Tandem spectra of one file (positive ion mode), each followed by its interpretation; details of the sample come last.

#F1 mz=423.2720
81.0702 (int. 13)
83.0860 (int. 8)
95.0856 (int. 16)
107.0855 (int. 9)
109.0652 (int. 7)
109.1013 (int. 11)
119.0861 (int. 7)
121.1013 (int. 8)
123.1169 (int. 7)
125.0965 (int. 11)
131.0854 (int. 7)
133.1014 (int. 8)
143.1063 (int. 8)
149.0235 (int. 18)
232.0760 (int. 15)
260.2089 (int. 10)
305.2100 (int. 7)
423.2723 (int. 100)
Fragments with one fitting formula: 143.1063 C8H15O2+, 133.1014 C10H13+, 131.0854 C10H11+, 125.0965 C8H13O+, 123.1169 C9H15+, 121.1013 C9H13+, 119.0861 C9H11+, 109.1013 C8H13+, 109.0652 C7H9O+, 107.0855 C8H11+, 95.0856 C7H11+, 83.0860 C6H11+, 81.0702 C6H9+. RT = 10.6 min

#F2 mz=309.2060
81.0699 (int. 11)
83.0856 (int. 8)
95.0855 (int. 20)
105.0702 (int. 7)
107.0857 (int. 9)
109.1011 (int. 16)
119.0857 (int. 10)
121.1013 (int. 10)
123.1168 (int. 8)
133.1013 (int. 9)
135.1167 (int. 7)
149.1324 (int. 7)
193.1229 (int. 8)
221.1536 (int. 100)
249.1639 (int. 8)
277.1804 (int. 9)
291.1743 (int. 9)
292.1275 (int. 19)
Ion formula probably C18H29O4+. (p = 0.84). RT = 10.6 min.
Fragment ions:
- 277.1804 C17H25O3+
- 221.1536 C14H21O2+
- 193.1229 C12H17O2+
- 149.1324 C11H17+
- 135.1167 C10H15+
- 133.1013 C10H13+
- 123.1168 C9H15+
- 121.1013 C9H13+
- 119.0857 C9H11+
- 109.1011 C8H13+
- 107.0857 C8H11+
- 105.0702 C8H9+
- 95.0855 C7H11+
- 83.0856 C6H11+
- 81.0699 C6H9+

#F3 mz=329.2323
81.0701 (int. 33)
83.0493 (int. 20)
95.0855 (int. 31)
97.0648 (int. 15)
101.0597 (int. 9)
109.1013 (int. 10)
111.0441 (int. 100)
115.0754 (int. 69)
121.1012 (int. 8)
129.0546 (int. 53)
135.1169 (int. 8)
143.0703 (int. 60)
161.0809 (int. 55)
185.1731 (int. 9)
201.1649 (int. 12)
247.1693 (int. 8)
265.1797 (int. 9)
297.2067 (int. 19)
Ion C18H33O5+, likely [M+H]+ of C18H32O5; structure open. (p = 0.85). RT = 10.6 min.
Fragment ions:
- 297.2067 C17H29O4+
- 265.1797 C16H25O3+
- 247.1693 C16H23O2+
- 201.1649 C15H21+
- 161.0809 C7H13O4+
- 143.0703 C7H11O3+
- 135.1169 C10H15+
- 129.0546 C6H9O3+
- 121.1012 C9H13+
- 115.0754 C6H11O2+
- 111.0441 C6H7O2+
- 109.1013 C8H13+
- 101.0597 C5H9O2+
- 97.0648 C6H9O+
- 95.0855 C7H11+
- 83.0493 C5H7O+
- 81.0701 C6H9+

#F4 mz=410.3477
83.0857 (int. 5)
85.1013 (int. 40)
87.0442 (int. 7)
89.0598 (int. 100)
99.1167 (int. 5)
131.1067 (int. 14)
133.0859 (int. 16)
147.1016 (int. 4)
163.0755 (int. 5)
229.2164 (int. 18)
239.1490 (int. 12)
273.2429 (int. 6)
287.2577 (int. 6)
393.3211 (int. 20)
Tentatively 2-[2-[2-[2-(2-undecoxyethoxy)ethoxy]ethoxy]ethoxy]ethanol, CCCCCCCCCCCOCCOCCOCCOCCOCCO or a related isomer (C21H44O6, [M+NH4]+). (p = 0.51). RT = 10.6 min.
Fragment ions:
- 393.3211 C21H45O6+
- 239.1490 C10H23O6+
- 147.1016 C7H15O3+
- 131.1067 C7H15O2+
- 99.1167 C7H15+
- 87.0442 C4H7O2+
- 85.1013 C6H13+
- 83.0857 C6H11+

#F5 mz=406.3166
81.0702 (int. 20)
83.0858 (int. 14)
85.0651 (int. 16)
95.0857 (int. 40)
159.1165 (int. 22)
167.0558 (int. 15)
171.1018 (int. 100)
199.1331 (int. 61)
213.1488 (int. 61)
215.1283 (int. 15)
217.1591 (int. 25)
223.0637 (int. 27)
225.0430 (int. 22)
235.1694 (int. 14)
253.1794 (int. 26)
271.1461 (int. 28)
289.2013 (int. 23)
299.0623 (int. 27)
Ion C21H44NO6+, likely [M+NH4]+ of C21H40O6; structure open. This scan alone may not settle the call. (p = 0.76). RT = 10.7 min.
Fragment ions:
- 289.2013 C15H29O5+
- 217.1591 C15H21O+
- 215.1283 C11H19O4+
- 213.1488 C12H21O3+
- 199.1331 C11H19O3+
- 171.1018 C9H15O3+
- 167.0558 C5H11O6+
- 159.1165 C12H15+
- 95.0857 C7H11+
- 85.0651 C5H9O+
- 83.0858 C6H11+
- 81.0702 C6H9+
Candidates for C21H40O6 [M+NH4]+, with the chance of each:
- CCCCOCCOCCOC(=O)CCCCCCCCCCCC(=O)O (in silico) 0.12
- not listed 0.88

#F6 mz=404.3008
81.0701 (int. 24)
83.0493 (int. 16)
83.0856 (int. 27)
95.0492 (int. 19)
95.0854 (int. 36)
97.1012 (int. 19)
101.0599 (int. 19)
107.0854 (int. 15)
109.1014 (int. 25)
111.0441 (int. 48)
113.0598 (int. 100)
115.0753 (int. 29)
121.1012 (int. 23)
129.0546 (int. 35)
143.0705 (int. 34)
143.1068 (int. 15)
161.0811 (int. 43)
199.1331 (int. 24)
Ion C21H42NO6+, likely [M+NH4]+ of C21H38O6; structure open. (p = 0.89). RT = 10.7 min.
Fragment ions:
- 199.1331 C11H19O3+
- 161.0811 C7H13O4+
- 143.1068 C8H15O2+
- 143.0705 C7H11O3+
- 129.0546 C6H9O3+
- 121.1012 C9H13+
- 115.0753 C6H11O2+
- 113.0598 C6H9O2+
- 111.0441 C6H7O2+
- 109.1014 C8H13+
- 107.0854 C8H11+
- 101.0599 C5H9O2+
- 97.1012 C7H13+
- 95.0854 C7H11+
- 95.0492 C6H7O+
- 83.0856 C6H11+
- 83.0493 C5H7O+
- 81.0701 C6H9+

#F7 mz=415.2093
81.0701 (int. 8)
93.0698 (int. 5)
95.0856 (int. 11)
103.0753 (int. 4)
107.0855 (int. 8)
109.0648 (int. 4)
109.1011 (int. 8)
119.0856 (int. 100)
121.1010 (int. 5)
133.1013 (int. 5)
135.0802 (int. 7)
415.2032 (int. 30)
Ion C22H32NaO6+, likely [M+Na]+ of C22H32O6; structure open. (p = 0.72). RT = 10.7 min.
Fragment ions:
- 135.0802 C9H11O+
- 133.1013 C10H13+
- 121.1010 C9H13+
- 119.0856 C9H11+
- 109.1011 C8H13+
- 109.0648 C7H9O+
- 107.0855 C8H11+
- 103.0753 C5H11O2+
- 95.0856 C7H11+
- 93.0698 C7H9+
- 81.0701 C6H9+

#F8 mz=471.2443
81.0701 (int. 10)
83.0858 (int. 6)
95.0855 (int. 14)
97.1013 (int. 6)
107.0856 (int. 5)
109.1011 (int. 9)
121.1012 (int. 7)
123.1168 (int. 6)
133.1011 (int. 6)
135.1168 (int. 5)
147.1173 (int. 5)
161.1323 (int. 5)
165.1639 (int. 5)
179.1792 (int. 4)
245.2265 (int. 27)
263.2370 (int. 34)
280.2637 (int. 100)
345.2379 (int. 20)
Fragments with one fitting formula: 165.1639 C12H21+, 161.1323 C12H17+, 147.1173 C11H15+, 135.1168 C10H15+, 133.1011 C10H13+, 123.1168 C9H15+, 121.1012 C9H13+, 109.1011 C8H13+, 97.1013 C7H13+, 95.0855 C7H11+, 83.0858 C6H11+, 81.0701 C6H9+. Candidate ion formulas, none certain: C21H35N4O8+, score 0.17. RT = 10.7 min

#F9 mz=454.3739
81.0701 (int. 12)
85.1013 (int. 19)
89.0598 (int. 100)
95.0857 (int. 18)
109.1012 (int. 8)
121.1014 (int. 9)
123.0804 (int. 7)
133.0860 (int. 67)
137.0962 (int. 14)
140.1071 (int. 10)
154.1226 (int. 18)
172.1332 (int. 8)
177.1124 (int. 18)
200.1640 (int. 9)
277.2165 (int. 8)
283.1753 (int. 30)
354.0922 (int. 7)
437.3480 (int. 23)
Tentatively CCCCCCCCCCCOCCOCCOCCOCCOCCOCCO or a related isomer (C23H48O7, [M+NH4]+). (p = 0.59). RT = 10.7 min.
Fragment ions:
- 437.3480 C23H49O7+
- 283.1753 C12H27O7+
- 200.1640 C11H22NO2+
- 177.1124 C8H17O4+
- 172.1332 C9H18NO2+
- 154.1226 C9H16NO+
- 137.0962 C9H13O+
- 133.0860 C6H13O3+
- 123.0804 C8H11O+
- 121.1014 C9H13+
- 109.1012 C8H13+
- 95.0857 C7H11+
- 89.0598 C4H9O2+
- 85.1013 C6H13+
- 81.0701 C6H9+
Candidates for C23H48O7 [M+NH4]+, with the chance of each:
- CCCCCCCCCCCOCCOCCOCCOCCOCCOCCO 0.59
- not listed 0.41

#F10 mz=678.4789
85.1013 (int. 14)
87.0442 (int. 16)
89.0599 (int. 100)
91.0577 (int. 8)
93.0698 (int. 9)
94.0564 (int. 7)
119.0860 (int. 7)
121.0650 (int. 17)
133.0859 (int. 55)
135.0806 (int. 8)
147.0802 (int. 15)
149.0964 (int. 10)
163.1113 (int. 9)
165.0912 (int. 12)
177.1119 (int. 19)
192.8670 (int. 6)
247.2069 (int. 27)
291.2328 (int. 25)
Tentatively CCCCCCCCCc1ccc(OCCOCCOCCOCCOCCOCCOCCOCCOCCOCCO)cc1 or a related isomer (C35H64O11, [M+NH4]+). (p = 0.52). RT = 10.7 min.
Fragment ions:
- 291.2328 C19H31O2+
- 177.1119 C8H17O4+
- 165.0912 C10H13O2+
- 163.1113 C11H15O+
- 149.0964 C10H13O+
- 147.0802 C10H11O+
- 135.0806 C9H11O+
- 133.0859 C6H13O3+
- 121.0650 C8H9O+
- 119.0860 C9H11+
- 93.0698 C7H9+
- 89.0599 C4H9O2+
- 87.0442 C4H7O2+
- 85.1013 C6H13+
Candidates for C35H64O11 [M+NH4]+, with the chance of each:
- CCCCCCCCCc1ccc(OCCOCCOCCOCCOCCOCCOCCOCCOCCOCCO)cc1 0.18
- CCCCCCC(C)(C)c1ccc(OCCOCCOCCOCCOCCOCCOCCOCCOCCOCCO)cc1 0.14
- CC(C)CC(C)CC(C)c1ccc(OCCOCCOCCOCCOCCOCCOCCOCCOCCOCCO)cc1 0.06
- not listed 0.62

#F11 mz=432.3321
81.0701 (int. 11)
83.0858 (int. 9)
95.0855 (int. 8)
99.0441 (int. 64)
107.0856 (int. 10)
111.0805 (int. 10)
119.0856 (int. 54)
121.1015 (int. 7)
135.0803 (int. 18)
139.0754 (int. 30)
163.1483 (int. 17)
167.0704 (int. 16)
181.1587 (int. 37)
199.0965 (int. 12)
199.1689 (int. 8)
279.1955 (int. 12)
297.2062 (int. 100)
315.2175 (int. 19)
Ion formula probably C23H46NO6+. This ion alone may not settle the call. (p = 0.59). RT = 10.7 min.
Fragment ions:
- 315.2175 C17H31O5+
- 199.1689 C12H23O2+
- 199.0965 C10H15O4+
- 181.1587 C12H21O+
- 167.0704 C9H11O3+
- 163.1483 C12H19+
- 139.0754 C8H11O2+
- 135.0803 C9H11O+
- 121.1015 C9H13+
- 119.0856 C9H11+
- 111.0805 C7H11O+
- 107.0856 C8H11+
- 99.0441 C5H7O2+
- 95.0855 C7H11+
- 83.0858 C6H11+
- 81.0701 C6H9+

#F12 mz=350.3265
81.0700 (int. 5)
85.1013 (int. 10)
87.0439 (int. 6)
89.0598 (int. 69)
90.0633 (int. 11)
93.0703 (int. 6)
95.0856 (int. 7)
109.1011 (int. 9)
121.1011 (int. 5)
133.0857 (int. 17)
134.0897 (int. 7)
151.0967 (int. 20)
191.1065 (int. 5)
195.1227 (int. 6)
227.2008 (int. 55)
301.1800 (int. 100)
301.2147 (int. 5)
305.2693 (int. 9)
Ion C19H44NO4+, likely [M+NH4]+ of C19H40O4; structure open. Much of the strong signal is not assigned to this ion. RT = 10.7 min

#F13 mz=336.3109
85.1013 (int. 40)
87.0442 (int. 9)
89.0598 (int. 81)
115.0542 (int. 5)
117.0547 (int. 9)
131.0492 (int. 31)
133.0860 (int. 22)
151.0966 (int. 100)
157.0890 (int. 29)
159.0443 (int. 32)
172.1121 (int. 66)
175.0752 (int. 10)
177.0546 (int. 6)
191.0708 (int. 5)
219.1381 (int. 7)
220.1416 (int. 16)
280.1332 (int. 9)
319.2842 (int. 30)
Likely Triethylene Glycol Monododecyl Ether, CCCCCCCCCCCCOCCOCCOCCO or a close isomer (C18H38O4, [M+NH4]+). Class: Organooxygen compounds. (p = 0.83). RT = 10.7 min.
Fragment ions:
- 319.2842 C18H39O4+
- 151.0966 C6H15O4+
- 117.0547 C5H9O3+
- 87.0442 C4H7O2+
- 85.1013 C6H13+
Candidates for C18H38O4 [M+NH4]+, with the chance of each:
- Triethylene Glycol Monododecyl Ether, CCCCCCCCCCCCOCCOCCOCCO 0.28
- not listed 0.72

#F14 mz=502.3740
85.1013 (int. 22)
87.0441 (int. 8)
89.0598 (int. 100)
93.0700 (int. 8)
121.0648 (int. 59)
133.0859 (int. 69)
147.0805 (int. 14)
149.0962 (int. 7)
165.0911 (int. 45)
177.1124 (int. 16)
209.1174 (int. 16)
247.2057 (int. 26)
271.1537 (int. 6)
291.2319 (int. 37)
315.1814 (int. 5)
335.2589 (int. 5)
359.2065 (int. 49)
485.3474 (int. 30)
Tentatively CCCCCCCCCc1ccc(OCCOCCOCCOCCOCCOCCO)cc1 or a related isomer (C27H48O7, [M+NH4]+). (p = 0.51). RT = 10.8 min.
Fragment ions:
- 485.3474 C27H49O7+
- 359.2065 C18H31O7+
- 315.1814 C16H27O6+
- 271.1537 C14H23O5+
- 247.2057 C17H27O+
- 209.1174 C12H17O3+
- 165.0911 C10H13O2+
- 149.0962 C10H13O+
- 147.0805 C10H11O+
- 121.0648 C8H9O+
- 93.0700 C7H9+
- 87.0441 C4H7O2+
- 85.1013 C6H13+
Candidates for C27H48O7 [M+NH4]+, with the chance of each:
- CCCCCCC(C)(C)c1ccc(OCCOCCOCCOCCOCCOCCO)cc1 0.21
- CCCCCCCCCc1ccc(OCCOCCOCCOCCOCCOCCO)cc1 0.14
- not listed 0.65

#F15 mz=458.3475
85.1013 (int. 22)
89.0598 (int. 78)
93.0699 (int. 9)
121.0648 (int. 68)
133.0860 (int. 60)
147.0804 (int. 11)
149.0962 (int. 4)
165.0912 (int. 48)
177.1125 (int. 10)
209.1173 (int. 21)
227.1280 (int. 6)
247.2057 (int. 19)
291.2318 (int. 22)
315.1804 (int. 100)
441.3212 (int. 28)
Tentatively CCCCCCCCCc1ccc(OCCOCCOCCOCCOCCO)cc1 or a related isomer (C25H44O6, [M+NH4]+). (p = 0.51). RT = 10.8 min.
Fragment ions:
- 441.3212 C25H45O6+
- 315.1804 C16H27O6+
- 247.2057 C17H27O+
- 227.1280 C12H19O4+
- 209.1173 C12H17O3+
- 165.0912 C10H13O2+
- 149.0962 C10H13O+
- 147.0804 C10H11O+
- 121.0648 C8H9O+
- 93.0699 C7H9+
- 85.1013 C6H13+
Candidates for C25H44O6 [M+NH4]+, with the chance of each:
- CCCCCCC(C)(C)c1ccc(OCCOCCOCCOCCOCCO)cc1 0.28
- CCCCCCCCCc1ccc(OCCOCCOCCOCCOCCO)cc1 0.14
- not listed 0.58

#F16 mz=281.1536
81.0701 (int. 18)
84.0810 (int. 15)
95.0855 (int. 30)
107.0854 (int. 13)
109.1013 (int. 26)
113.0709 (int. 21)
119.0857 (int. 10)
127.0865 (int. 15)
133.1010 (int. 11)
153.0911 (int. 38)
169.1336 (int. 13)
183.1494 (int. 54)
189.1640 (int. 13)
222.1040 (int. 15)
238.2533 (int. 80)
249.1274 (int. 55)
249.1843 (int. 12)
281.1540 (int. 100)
Mass differences fit CH4O to 249.1274. Fragments with one fitting formula: 133.1010 C10H13+, 119.0857 C9H11+, 109.1013 C8H13+, 107.0854 C8H11+, 95.0855 C7H11+, 84.0810 C5H10N+, 81.0701 C6H9+. Often a marker: 84.0810 (lysine or pipecolate immonium); isomers are possible. RT = 10.8 min

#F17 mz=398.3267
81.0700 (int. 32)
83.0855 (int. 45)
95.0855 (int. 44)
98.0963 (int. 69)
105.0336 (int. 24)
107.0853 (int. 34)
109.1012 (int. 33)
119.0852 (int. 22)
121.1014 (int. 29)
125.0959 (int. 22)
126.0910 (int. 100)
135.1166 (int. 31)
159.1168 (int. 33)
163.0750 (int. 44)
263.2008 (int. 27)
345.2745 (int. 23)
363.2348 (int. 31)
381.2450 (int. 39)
Ion formula probably C23H44NO4+. (p = 0.84). RT = 10.8 min.
Fragment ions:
- 163.0750 C10H11O2+
- 159.1168 C12H15+
- 135.1166 C10H15+
- 126.0910 C7H12NO+
- 125.0959 C8H13O+
- 121.1014 C9H13+
- 119.0852 C9H11+
- 109.1012 C8H13+
- 107.0853 C8H11+
- 105.0336 C7H5O+
- 98.0963 C6H12N+
- 95.0855 C7H11+
- 83.0855 C6H11+
- 81.0700 C6H9+

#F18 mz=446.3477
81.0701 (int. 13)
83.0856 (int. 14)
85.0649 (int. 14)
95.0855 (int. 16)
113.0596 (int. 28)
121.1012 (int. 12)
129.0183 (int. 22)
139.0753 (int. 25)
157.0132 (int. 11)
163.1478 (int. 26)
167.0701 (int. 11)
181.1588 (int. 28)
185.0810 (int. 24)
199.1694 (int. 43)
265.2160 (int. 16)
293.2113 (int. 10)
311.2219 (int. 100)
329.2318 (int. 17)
Ion C24H48NO6+, likely [M+NH4]+ of C24H44O6; structure open. This scan alone may not settle the call. (p = 0.76). RT = 10.8 min.
Fragment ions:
- 329.2318 C18H33O5+
- 199.1694 C12H23O2+
- 185.0810 C9H13O4+
- 181.1588 C12H21O+
- 167.0701 C9H11O3+
- 163.1478 C12H19+
- 157.0132 C6H5O5+
- 139.0753 C8H11O2+
- 129.0183 C5H5O4+
- 121.1012 C9H13+
- 113.0596 C6H9O2+
- 95.0855 C7H11+
- 85.0649 C5H9O+
- 83.0856 C6H11+
- 81.0701 C6H9+

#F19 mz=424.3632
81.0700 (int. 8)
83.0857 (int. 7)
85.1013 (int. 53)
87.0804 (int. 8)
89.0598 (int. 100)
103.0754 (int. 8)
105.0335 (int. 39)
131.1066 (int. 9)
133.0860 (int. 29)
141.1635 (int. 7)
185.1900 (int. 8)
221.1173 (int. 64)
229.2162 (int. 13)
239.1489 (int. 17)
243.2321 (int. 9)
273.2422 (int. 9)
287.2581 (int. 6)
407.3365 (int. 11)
Tentatively Laureth-5, CCCCCCCCCCCCOCCOCCOCCOCCOCCO or a related isomer (C22H46O6, [M+NH4]+). Class: Organooxygen compounds. (p = 0.67). RT = 10.9 min.
Fragment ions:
- 407.3365 C22H47O6+
- 239.1489 C10H23O6+
- 229.2162 C14H29O2+
- 185.1900 C12H25O+
- 141.1635 C10H21+
- 131.1066 C7H15O2+
- 105.0335 C7H5O+
- 103.0754 C5H11O2+
- 87.0804 C5H11O+
- 85.1013 C6H13+
- 83.0857 C6H11+
- 81.0700 C6H9+

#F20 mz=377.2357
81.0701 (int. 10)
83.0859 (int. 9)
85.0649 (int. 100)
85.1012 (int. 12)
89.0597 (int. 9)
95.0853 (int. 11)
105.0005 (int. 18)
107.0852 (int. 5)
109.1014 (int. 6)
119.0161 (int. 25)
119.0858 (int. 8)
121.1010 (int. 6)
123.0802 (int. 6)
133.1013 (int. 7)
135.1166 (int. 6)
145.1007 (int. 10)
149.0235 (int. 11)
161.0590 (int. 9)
Ion C19H37O5S+, likely [M+H]+ of C19H36O5S; structure open. This scan alone may not settle the call. (p = 0.86). RT = 10.9 min.
Fragment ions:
- 161.0590 C10H9O2+
- 145.1007 C11H13+
- 135.1166 C10H15+
- 133.1013 C10H13+
- 123.0802 C8H11O+
- 121.1010 C9H13+
- 119.0858 C9H11+
- 119.0161 C4H7O2S+
- 109.1014 C8H13+
- 107.0852 C8H11+
- 105.0005 C3H5O2S+
- 95.0853 C7H11+
- 85.1012 C6H13+
- 85.0649 C5H9O+
- 83.0859 C6H11+
- 81.0701 C6H9+

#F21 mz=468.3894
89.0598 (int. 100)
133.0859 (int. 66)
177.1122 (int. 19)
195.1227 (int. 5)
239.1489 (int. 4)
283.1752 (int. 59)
Ion C24H54NO7+, likely [M+NH4]+ of C24H50O7; structure open. (p = 0.84). RT = 10.9 min.
Fragment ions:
- 283.1752 C12H27O7+
- 239.1489 C10H23O6+
- 195.1227 C8H19O5+
Candidates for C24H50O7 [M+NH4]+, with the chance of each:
- Hexaethylene glycol monododecyl ether, CCCCCCCCCCCCOCCOCCOCCOCCOCCOCCO 0.38
- CCCCCCCCCCC(C)OCCOCCOCCOCCOCCOCCO (in silico) 0.05
- not listed 0.57

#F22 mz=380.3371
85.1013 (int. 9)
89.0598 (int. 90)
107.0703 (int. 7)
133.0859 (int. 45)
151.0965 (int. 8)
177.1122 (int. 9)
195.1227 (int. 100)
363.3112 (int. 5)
Tentatively 3,6,9,12-Tetraoxatetracosan-1-ol, CCCCCCCCCCCCOCCOCCOCCOCCO or a related isomer (C20H42O5, [M+NH4]+). Class: Organooxygen compounds. (p = 0.68). RT = 10.9 min.
Fragment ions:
- 363.3112 C20H43O5+
- 195.1227 C8H19O5+
- 151.0965 C6H15O4+
- 107.0703 C4H11O3+
- 85.1013 C6H13+
Candidates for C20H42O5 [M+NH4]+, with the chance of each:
- 3,6,9,12-Tetraoxatetracosan-1-ol, CCCCCCCCCCCCOCCOCCOCCOCCO 0.68
- 2-[2-[2-(2-dodecan-2-yloxyethoxy)ethoxy]ethoxy]ethanol, CCCCCCCCCCC(C)OCCOCCOCCOCCO 0.09
- 2-[2-[2-(2-dodecan-3-yloxyethoxy)ethoxy]ethoxy]ethanol, CCCCCCCCCC(CC)OCCOCCOCCOCCO 0.06
- not listed 0.17

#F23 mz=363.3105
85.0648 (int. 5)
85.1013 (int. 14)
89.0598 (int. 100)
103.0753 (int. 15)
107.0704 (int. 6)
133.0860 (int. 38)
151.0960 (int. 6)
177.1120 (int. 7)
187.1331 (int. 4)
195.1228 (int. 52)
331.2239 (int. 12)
Tentatively 3,6,9,12-Tetraoxatetracosan-1-ol, CCCCCCCCCCCCOCCOCCOCCOCCO or a related isomer (C20H42O5, [M+H]+). (p = 0.57). RT = 10.9 min.
Fragment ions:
- 195.1228 C8H19O5+
- 187.1331 C10H19O3+
- 151.0960 C6H15O4+
- 107.0704 C4H11O3+
- 103.0753 C5H11O2+
- 85.1013 C6H13+
- 85.0648 C5H9O+
Candidates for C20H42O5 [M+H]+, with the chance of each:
- 3,6,9,12-Tetraoxatetracosan-1-ol, CCCCCCCCCCCCOCCOCCOCCOCCO 0.29
- 2-[2-[2-[2-(3-methylundecoxy)ethoxy]ethoxy]ethoxy]ethanol, CCCCCCCCC(C)CCOCCOCCOCCOCCO 0.03
- not listed 0.68

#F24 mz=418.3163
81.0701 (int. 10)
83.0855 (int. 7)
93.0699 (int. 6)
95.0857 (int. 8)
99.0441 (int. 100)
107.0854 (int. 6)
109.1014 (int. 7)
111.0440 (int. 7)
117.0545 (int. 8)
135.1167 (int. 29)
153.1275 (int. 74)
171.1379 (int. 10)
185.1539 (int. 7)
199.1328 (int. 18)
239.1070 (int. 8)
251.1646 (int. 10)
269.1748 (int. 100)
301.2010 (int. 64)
Ion C22H44NO6+, likely [M+NH4]+ of C22H40O6; structure open. (p = 0.71). RT = 10.9 min.
Fragment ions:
- 301.2010 C16H29O5+
- 199.1328 C11H19O3+
- 185.1539 C11H21O2+
- 171.1379 C10H19O2+
- 153.1275 C10H17O+
- 135.1167 C10H15+
- 117.0545 C5H9O3+
- 111.0440 C6H7O2+
- 109.1014 C8H13+
- 107.0854 C8H11+
- 99.0441 C5H7O2+
- 95.0857 C7H11+
- 93.0699 C7H9+
- 83.0855 C6H11+
- 81.0701 C6H9+

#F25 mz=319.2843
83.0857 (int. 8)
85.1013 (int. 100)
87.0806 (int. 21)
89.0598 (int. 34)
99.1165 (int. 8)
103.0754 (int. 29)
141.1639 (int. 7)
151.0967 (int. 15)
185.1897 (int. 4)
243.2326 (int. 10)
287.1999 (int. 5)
Tentatively Triethylene Glycol Monododecyl Ether, CCCCCCCCCCCCOCCOCCOCCO or a related isomer (C18H38O4, [M+H]+). (p = 0.55). RT = 10.9 min.
Fragment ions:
- 243.2326 C15H31O2+
- 185.1897 C12H25O+
- 151.0967 C6H15O4+
- 141.1639 C10H21+
- 103.0754 C5H11O2+
- 99.1165 C7H15+
- 87.0806 C5H11O+
- 85.1013 C6H13+
- 83.0857 C6H11+

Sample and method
Source given for the study: environmental samples
MS platform: Q Exactive
Setting: coral reef
Material: reef water dissolved organic matter
Data set: Moorea2021 Diel PearlJam Recharge
Accession: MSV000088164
